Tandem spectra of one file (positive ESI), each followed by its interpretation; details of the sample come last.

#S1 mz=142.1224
55.054,"85" [C4H7+ loss of C4H9NO]; 60.044,"724" [C2H6NO+ loss of C6H10]; 62.982,"91"; 83.086,"1000" [C6H11+ loss of C2H5NO]; 84.960,"208"; 92.050,"64"; 99.003,"67"; 104.009,"171"; 122.019,"176"; 142.123,"121" [C8H16NO+ precursor]
Which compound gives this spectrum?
Ion C8H16NO+, likely [M+H]+ of C8H15NO; structure open. Eluted at 773 s.
Ranked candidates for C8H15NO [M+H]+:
- 0.26 N-Cyclohexylacetamide, CC(=O)NC1CCCCC1
- 0.74 not listed

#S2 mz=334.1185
195.092,"306" [C13H11N2+ loss of C6H5NO3]; 196.095,"50"; 298.098,"1000" [C19H12N3O+ loss of 2 H2O]; 299.101,"231"; 307.055,"47"; 316.109,"273" [C19H14N3O2+ loss of H2O]; 317.112,"65"; 334.119,"177" [C19H16N3O3+ precursor]
What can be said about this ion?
Ion formula probably C19H16N3O3+. Eluted at 746 s.

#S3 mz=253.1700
195.092,"207" [C13H11N2+ loss of C4H10]; 196.100,"245" [C13H12N2+•]; 197.103,"36"; 251.155,"18"; 253.171,"1000" [C17H21N2+ precursor]
Which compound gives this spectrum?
Ion C17H21N2+, likely [M+H]+ of C17H20N2; structure open. Eluted at 790 s.
Ranked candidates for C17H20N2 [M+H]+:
- 0.13 5-butyl-10-methylphenazine, CCCCN1c2ccccc2N(C)c2ccccc21
- 0.08 1-methyl-3-pentyl-9H-pyrido[3,4-b]indole, CCCCCc1cc2c([nH]c3ccccc32)c(C)n1
- 0.05 1-methyl-4-pentyl-9H-pyrido[3,4-b]indole, CCCCCc1cnc(C)c2[nH]c3ccccc3c12
- 0.74 not listed

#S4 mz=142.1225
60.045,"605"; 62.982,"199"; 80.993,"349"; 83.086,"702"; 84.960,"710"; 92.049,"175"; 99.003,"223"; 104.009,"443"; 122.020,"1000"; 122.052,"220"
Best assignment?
Ion C8H16NO+, likely [M+H]+ of C8H15NO; structure open. Much of the strong signal is not assigned to this ion. Eluted at 761 s.

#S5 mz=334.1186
195.092,"337" [C13H11N2+ loss of C6H5NO3]; 196.095,"59"; 298.098,"1000" [C19H12N3O+ loss of 2 H2O]; 299.102,"228"; 307.054,"66"; 316.109,"250" [C19H14N3O2+ loss of H2O]; 317.112,"65"; 334.119,"172" [C19H16N3O3+ precursor]
Identity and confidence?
Ion formula probably C19H16N3O3+. Eluted at 745 s.

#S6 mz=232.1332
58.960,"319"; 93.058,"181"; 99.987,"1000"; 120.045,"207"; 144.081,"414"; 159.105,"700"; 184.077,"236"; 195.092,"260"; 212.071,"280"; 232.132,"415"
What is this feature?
Ion formula probably C14H18NO2+. Eluted at 774 s.

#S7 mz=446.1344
148.039,"101" [C8H6NO2+]; 249.067,"139" [C15H9N2O2+ loss of C9H11NO4]; 263.082,"1000" [C16H11N2O2+ loss of C8H9NO4]; 264.085,"197"; 273.066,"231" [C17H9N2O2+ loss of C7H11NO4]; 281.093,"311" [C16H13N2O3+ loss of C8H7NO3]; 291.077,"214" [C17H11N2O3+ loss of C7H9NO3]; 292.082,"95"; 392.104,"99" [C24H14N3O3+ loss of 3 H2O]; 446.135,"110" [C24H20N3O6+ precursor]
What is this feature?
Ion C24H20N3O6+, likely [M+H]+ of C24H19N3O6; structure open. Eluted at 789 s.

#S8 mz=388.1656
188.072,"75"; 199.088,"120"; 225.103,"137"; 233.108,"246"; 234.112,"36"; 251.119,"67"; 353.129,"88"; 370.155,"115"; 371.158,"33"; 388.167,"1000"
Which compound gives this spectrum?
Losses from the precursor: H2O to 370.155, H2O + NH3 to 353.129. Ranked ion formulas (unconfirmed): C20H23FN3O4+, score 0.66; C23H22N3O3+, score 0.33. If right, neutral C20H22FN3O4, [M+H]+. Under C20H23FN3O4+: peaks explained: 370.155 C20H21FN3O3+, 353.129 C20H18FN2O3+, 225.103 C14H13N2O+. Eluted at 762 s.

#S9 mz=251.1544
182.084,"79" [C12H10N2+•]; 195.091,"50" [C13H11N2+ loss of C4H8]; 196.100,"39" [C13H12N2+•]; 207.093,"96" [C14H11N2+ loss of C3H8]; 209.108,"70" [C14H13N2+ loss of C3H6]; 221.108,"67" [C15H13N2+ loss of C2H6]; 222.116,"242" [C15H14N2+•]; 223.120,"58"; 232.134,"120"; 251.155,"1000" [C17H19N2+ precursor]
Annotation?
Ion formula probably C17H19N2+. Eluted at 782 s.

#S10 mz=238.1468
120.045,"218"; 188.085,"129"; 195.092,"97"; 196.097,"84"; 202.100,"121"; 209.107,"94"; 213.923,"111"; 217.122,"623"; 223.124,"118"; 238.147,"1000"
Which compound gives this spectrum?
Not annotated. Eluted at 757 s.

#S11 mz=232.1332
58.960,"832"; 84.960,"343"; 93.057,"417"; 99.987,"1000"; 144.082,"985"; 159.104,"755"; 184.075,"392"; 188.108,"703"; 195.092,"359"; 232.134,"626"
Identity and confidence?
Small ions: 144.082 C10H10N+. Eluted at 776 s.

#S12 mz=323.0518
102.037,"123" [C4H8NS+]; 178.033,"219" [C9H8NOS+ loss of C5H7NO2S]; 190.033,"201" [C10H8NOS+ loss of C4H7NO2S]; 219.059,"1000" [C11H11N2OS+ loss of C3H4O2S]; 220.062,"158"; 222.005,"126" [C10H8NOS2+ loss of C4H7NO2]; 278.178,"196"; 279.063,"297" [C13H15N2OS2+ loss of CO2]; 305.202,"126"; 323.053,"286" [C14H15N2O3S2+ precursor]
Identity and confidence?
[M+H]+ of C14H14N2O3S2; a weak lead is CN1C(C(=O)O)CSC1c1csc(-c2ccccc2O)n1 or something close to it. Class: Carboxylic acids and derivatives. Eluted at 785 s.
Ranked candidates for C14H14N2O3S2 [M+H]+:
- 0.40 CN1C(C(=O)O)CSC1c1csc(-c2ccccc2O)n1
- 0.60 not listed

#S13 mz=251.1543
182.084,"99" [C12H10N2+•]; 195.091,"52" [C13H11N2+ loss of C4H8]; 196.100,"45" [C13H12N2+•]; 207.092,"105" [C14H11N2+ loss of C3H8]; 209.108,"56" [C14H13N2+ loss of C3H6]; 221.108,"87" [C15H13N2+ loss of C2H6]; 222.116,"267" [C15H14N2+•]; 223.120,"50"; 232.134,"226"; 251.155,"1000" [C17H19N2+ precursor]
Identity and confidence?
Ion formula probably C17H19N2+. Eluted at 780 s.

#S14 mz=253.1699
195.092,"185" [C13H11N2+ loss of C4H10]; 196.100,"255" [C13H12N2+•]; 197.103,"36"; 253.171,"1000" [C17H21N2+ precursor]
What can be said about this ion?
Ion C17H21N2+, likely [M+H]+ of C17H20N2; structure open. Eluted at 791 s.
Ranked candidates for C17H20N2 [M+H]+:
- 0.13 5-butyl-10-methylphenazine, CCCCN1c2ccccc2N(C)c2ccccc21
- 0.08 1-methyl-3-pentyl-9H-pyrido[3,4-b]indole, CCCCCc1cc2c([nH]c3ccccc32)c(C)n1
- 0.05 1-methyl-4-pentyl-9H-pyrido[3,4-b]indole, CCCCCc1cnc(C)c2[nH]c3ccccc3c12
- 0.74 not listed

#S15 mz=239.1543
181.076,"22" [C12H9N2+ loss of C4H10]; 182.085,"198" [C12H10N2+•]; 183.089,"29"; 188.085,"34"; 195.092,"36" [C13H11N2+ loss of C3H8]; 202.100,"31"; 217.121,"39"; 236.999,"35"; 237.140,"37"; 239.155,"1000" [C16H19N2+ precursor]
Best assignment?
Composition C16H19N2+; not identified further. A better scan would help confirm this. Eluted at 762 s.

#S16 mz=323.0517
100.022,"82" [C4H6NS+]; 102.037,"150" [C4H8NS+]; 102.055,"46" [C4H8NO2+]; 146.027,"131" [C5H8NO2S+ loss of C9H7NOS]; 178.033,"358" [C9H8NOS+ loss of C5H7NO2S]; 190.033,"232" [C10H8NOS+ loss of C4H7NO2S]; 219.059,"1000" [C11H11N2OS+ loss of C3H4O2S]; 220.062,"151"; 222.005,"115" [C10H8NOS2+ loss of C4H7NO2]; 279.063,"79" [C13H15N2OS2+ loss of CO2]
What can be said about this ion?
[M+H]+ of C14H14N2O3S2; a weak lead is CN1C(C(=O)O)CSC1c1csc(-c2ccccc2O)n1 or something close to it. Class: Carboxylic acids and derivatives. Eluted at 791 s.
Ranked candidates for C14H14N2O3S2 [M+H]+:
- 0.42 CN1C(C(=O)O)CSC1c1csc(-c2ccccc2O)n1
- 0.58 not listed

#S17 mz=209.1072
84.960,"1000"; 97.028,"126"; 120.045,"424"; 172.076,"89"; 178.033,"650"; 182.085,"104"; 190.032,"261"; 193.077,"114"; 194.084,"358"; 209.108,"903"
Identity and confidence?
Ion formula probably C14H13N2+. This ion alone may not settle the call. Much of the strong signal is not assigned to this ion. Eluted at 752 s.

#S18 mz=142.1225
55.054,"57" [C4H7+ loss of C4H9NO]; 60.044,"781" [C2H6NO+ loss of C6H10]; 62.982,"106"; 83.086,"1000" [C6H11+ loss of C2H5NO]; 84.089,"95"; 84.960,"219"; 104.009,"212"; 122.020,"195"; 122.051,"68"; 142.122,"131" [C8H16NO+ precursor]
Identity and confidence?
Ion C8H16NO+, likely [M+H]+ of C8H15NO; structure open. Eluted at 771 s.
Ranked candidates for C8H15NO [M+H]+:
- 0.26 N-Cyclohexylacetamide, CC(=O)NC1CCCCC1
- 0.74 not listed

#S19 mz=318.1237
300.114,"1000" [C19H14N3O+ loss of H2O]; 301.117,"219"; 318.124,"104" [C19H16N3O2+ precursor]
What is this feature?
Ion formula probably C19H16N3O2+. Eluted at 794 s.

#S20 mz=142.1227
60.044,"757" [C2H6NO+ loss of C6H10]; 60.986,"91"; 62.982,"85"; 80.992,"173"; 83.086,"1000" [C6H11+ loss of C2H5NO]; 84.089,"145"; 84.960,"204"; 104.009,"205"; 122.020,"243"; 142.123,"80" [C8H16NO+ precursor]
Annotation?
Ion C8H16NO+, likely [M+H]+ of C8H15NO; structure open. Eluted at 769 s.
Ranked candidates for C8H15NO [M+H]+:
- 0.26 N-Cyclohexylacetamide, CC(=O)NC1CCCCC1
- 0.74 not listed

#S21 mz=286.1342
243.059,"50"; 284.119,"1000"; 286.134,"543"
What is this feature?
Ion C19H16N3+, likely [M+H]+ of C19H15N3; structure open. Eluted at 754 s.

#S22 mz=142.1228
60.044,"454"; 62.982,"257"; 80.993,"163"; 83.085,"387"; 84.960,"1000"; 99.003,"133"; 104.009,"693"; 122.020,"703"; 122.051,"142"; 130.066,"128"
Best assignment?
Ion C8H16NO+, likely [M+H]+ of C8H15NO; structure open. Much of the strong signal is not assigned to this ion. Eluted at 759 s.

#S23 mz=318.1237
300.114,"1000" [C19H14N3O+ loss of H2O]; 301.117,"221"; 318.124,"112" [C19H16N3O2+ precursor]
Which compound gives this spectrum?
Ion formula probably C19H16N3O2+. Eluted at 793 s.

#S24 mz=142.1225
60.045,"582" [C2H6NO+ loss of C6H10]; 62.982,"117"; 80.993,"117"; 83.086,"1000" [C6H11+ loss of C2H5NO]; 84.960,"286"; 90.988,"56"; 104.009,"230"; 122.020,"209"; 122.051,"80"; 142.125,"71"
What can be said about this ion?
Ion C8H16NO+, likely [M+H]+ of C8H15NO; structure open. Eluted at 767 s.
Ranked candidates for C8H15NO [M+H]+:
- 0.26 N-Cyclohexylacetamide, CC(=O)NC1CCCCC1
- 0.74 not listed

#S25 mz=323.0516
100.022,"85" [C4H6NS+]; 102.037,"133" [C4H8NS+]; 146.027,"102" [C5H8NO2S+ loss of C9H7NOS]; 178.032,"359" [C9H8NOS+ loss of C5H7NO2S]; 190.033,"241" [C10H8NOS+ loss of C4H7NO2S]; 219.059,"1000" [C11H11N2OS+ loss of C3H4O2S]; 220.062,"148"; 222.005,"136" [C10H8NOS2+ loss of C4H7NO2]; 278.179,"75"; 279.063,"86" [C13H15N2OS2+ loss of CO2]
Which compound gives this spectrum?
[M+H]+ of C14H14N2O3S2; a weak lead is CN1C(C(=O)O)CSC1c1csc(-c2ccccc2O)n1 or something close to it. Class: Carboxylic acids and derivatives. Eluted at 788 s.
Ranked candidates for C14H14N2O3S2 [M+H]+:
- 0.41 CN1C(C(=O)O)CSC1c1csc(-c2ccccc2O)n1
- 0.59 not listed

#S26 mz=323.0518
100.022,"80" [C4H6NS+]; 102.037,"135" [C4H8NS+]; 126.037,"43" [C6H8NS+ loss of C8H7NO3S]; 146.027,"116" [C5H8NO2S+ loss of C9H7NOS]; 178.033,"339" [C9H8NOS+ loss of C5H7NO2S]; 190.032,"240" [C10H8NOS+ loss of C4H7NO2S]; 219.059,"1000" [C11H11N2OS+ loss of C3H4O2S]; 220.062,"147"; 222.005,"121" [C10H8NOS2+ loss of C4H7NO2]; 279.063,"91" [C13H15N2OS2+ loss of CO2]
Best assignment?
[M+H]+ of C14H14N2O3S2; a weak lead is CN1C(C(=O)O)CSC1c1csc(-c2ccccc2O)n1 or something close to it. Class: Carboxylic acids and derivatives. Eluted at 790 s.
Ranked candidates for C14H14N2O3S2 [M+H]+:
- 0.41 CN1C(C(=O)O)CSC1c1csc(-c2ccccc2O)n1
- 0.59 not listed

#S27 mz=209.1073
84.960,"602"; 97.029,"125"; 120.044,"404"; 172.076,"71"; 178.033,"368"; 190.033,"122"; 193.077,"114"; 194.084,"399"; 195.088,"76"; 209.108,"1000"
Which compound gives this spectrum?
No confident match or formula. Eluted at 753 s.

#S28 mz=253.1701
195.092,"202" [C13H11N2+ loss of C4H10]; 196.100,"257" [C13H12N2+•]; 197.103,"41"; 251.156,"13"; 253.171,"1000" [C17H21N2+ precursor]
Annotation?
Ion C17H21N2+, likely [M+H]+ of C17H20N2; structure open. Eluted at 795 s.
Ranked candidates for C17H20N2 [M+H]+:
- 0.13 5-butyl-10-methylphenazine, CCCCN1c2ccccc2N(C)c2ccccc21
- 0.08 1-methyl-3-pentyl-9H-pyrido[3,4-b]indole, CCCCCc1cc2c([nH]c3ccccc32)c(C)n1
- 0.05 1-methyl-4-pentyl-9H-pyrido[3,4-b]indole, CCCCCc1cnc(C)c2[nH]c3ccccc3c12
- 0.74 not listed

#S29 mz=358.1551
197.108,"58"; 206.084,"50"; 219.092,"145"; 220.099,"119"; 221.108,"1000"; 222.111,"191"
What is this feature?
Ranked ion formulas (unconfirmed): C22H20N3O2+, score 0.14. Eluted at 785 s.

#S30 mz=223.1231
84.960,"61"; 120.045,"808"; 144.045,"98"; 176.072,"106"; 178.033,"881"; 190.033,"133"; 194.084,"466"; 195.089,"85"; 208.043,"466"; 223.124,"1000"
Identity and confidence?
Ion C15H15N2+, likely [M+H]+ of C15H14N2; structure open. Much of the strong signal is not assigned to this ion. Eluted at 797 s.

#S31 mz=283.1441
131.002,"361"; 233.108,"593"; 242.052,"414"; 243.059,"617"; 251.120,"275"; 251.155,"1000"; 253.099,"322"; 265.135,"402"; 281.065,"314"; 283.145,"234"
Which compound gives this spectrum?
Losses from the precursor: H2O to 265.135, CH4O to 251.120. Eluted at 759 s.

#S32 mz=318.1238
300.114,"1000" [C19H14N3O+ loss of H2O]; 301.117,"223"; 318.124,"111" [C19H16N3O2+ precursor]
What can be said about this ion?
Ion formula probably C19H16N3O2+. Eluted at 796 s.

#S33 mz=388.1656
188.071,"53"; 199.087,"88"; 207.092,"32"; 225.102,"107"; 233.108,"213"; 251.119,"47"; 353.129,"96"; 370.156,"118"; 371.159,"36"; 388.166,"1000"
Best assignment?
Losses from the precursor: H2O to 370.156, H2O + NH3 to 353.129. Ranked ion formulas (unconfirmed): C20H23FN3O4+, score 0.67; C23H22N3O3+, score 0.31. If right, neutral C20H22FN3O4, [M+H]+. Under C20H23FN3O4+: main product ions: 370.156 C20H21FN3O3+, 353.129 C20H18FN2O3+, 225.102 C14H13N2O+, 207.092 C14H11N2+, 199.087 C12H11N2O+. Eluted at 764 s.

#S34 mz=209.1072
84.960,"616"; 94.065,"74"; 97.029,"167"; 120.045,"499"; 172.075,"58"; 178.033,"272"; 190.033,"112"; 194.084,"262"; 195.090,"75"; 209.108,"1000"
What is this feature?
No annotation. Eluted at 754 s.

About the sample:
Organism: Pseudomonas protegens
Instrument: maXis
Preparation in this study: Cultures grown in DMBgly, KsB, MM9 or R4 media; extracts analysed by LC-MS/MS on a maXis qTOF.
Strain: Pf5
Medium: DMBgly
Data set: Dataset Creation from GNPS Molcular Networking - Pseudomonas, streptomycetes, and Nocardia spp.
